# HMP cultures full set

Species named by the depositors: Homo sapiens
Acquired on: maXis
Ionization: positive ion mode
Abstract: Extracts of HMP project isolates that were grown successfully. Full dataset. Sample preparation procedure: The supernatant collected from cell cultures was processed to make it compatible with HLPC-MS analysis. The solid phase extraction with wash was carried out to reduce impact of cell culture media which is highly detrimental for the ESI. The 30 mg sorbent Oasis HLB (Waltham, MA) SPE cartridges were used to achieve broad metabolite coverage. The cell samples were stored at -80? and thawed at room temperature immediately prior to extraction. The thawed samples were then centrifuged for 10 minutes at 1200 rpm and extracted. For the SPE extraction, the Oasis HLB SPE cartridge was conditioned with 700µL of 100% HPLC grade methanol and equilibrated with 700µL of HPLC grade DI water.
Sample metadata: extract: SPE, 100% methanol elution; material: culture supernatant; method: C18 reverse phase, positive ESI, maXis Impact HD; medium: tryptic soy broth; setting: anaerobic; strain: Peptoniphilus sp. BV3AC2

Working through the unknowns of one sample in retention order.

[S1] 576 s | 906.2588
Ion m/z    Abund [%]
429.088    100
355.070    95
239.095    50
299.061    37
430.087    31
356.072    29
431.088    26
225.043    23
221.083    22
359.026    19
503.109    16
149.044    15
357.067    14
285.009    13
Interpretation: Likely siloxane background ion. A better scan would help confirm this. Confidence 0.93.

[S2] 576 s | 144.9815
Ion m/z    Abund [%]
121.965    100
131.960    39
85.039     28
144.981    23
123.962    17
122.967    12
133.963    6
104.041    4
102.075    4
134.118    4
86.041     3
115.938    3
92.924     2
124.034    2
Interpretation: Likely inorganic or metal-containing ion. Confidence 0.80.

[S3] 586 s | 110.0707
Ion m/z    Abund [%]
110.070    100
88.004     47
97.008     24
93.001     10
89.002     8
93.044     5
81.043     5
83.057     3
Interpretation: Ion formula probably C5H8N3+.

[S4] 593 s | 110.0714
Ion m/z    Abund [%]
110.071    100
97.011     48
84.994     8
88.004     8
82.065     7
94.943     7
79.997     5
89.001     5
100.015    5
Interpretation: C5H8N3+; most likely C5H7N3 as [M+H]+. No structure assigned.

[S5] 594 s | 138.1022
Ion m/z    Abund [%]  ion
138.101    100        C7H12N3+ (precursor)
121.077    8          C7H9N2+ (loss of NH3)
120.081    7
Interpretation: C7H12N3+; most likely C7H11N3 as [M+H]+. No structure assigned. Confidence 0.78.

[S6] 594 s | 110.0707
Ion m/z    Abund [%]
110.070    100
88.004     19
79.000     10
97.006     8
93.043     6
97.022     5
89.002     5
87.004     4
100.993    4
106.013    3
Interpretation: C5H8N3+; most likely C5H7N3 as [M+H]+. No structure assigned.

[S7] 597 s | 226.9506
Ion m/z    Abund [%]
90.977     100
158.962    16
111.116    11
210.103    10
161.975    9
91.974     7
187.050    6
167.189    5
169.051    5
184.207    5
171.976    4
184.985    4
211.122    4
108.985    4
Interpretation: Probably not a sample metabolite as such: salt cluster ion, C3HO4F3Na3+. A better scan would help confirm this. Confidence 0.95.

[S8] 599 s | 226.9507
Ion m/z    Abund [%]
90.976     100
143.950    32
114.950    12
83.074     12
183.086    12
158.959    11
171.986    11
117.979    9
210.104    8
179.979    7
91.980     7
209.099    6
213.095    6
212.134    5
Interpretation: Probably not a sample metabolite as such: salt cluster ion, C3HO4F3Na3+. A better scan would help confirm this. Confidence 0.95.

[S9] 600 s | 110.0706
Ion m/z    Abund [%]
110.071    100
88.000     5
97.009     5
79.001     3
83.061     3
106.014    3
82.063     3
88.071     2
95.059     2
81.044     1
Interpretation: C5H8N3+; most likely C5H7N3 as [M+H]+. No structure assigned.

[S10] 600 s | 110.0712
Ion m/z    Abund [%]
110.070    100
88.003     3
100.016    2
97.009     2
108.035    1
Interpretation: C5H8N3+; most likely C5H7N3 as [M+H]+. No structure assigned.
